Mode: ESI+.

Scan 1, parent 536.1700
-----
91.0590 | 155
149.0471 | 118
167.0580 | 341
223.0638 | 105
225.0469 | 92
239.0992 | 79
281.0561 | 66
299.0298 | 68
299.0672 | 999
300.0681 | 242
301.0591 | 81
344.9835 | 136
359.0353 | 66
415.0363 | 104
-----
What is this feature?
Reads as siloxane background ion. (p = 0.95). RT 2.9 min.

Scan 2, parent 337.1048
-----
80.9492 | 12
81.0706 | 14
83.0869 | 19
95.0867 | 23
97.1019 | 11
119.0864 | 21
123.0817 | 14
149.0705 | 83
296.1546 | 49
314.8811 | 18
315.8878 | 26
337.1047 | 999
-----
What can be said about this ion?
Best ion formula, uncertain: C18H18NaO5+. This spectrum alone may not be enough to confirm it. RT 3.0 min.

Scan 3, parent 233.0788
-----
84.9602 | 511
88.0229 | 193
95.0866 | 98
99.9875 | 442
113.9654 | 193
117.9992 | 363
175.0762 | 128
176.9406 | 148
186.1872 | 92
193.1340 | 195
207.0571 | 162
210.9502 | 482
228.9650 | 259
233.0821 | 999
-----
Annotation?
Low-mass fragments fit 95.0866 C7H11+. RT 3.0 min.

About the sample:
Study organism: Homo sapiens
Acquired on: Q Exactive
Preparation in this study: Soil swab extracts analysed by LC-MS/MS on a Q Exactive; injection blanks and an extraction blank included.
Health: post rupture
Material: soil beneath corpse left hip
Treatment: corpse decomposition
Setting: pine forest
Time: 6 days since placement
Dataset: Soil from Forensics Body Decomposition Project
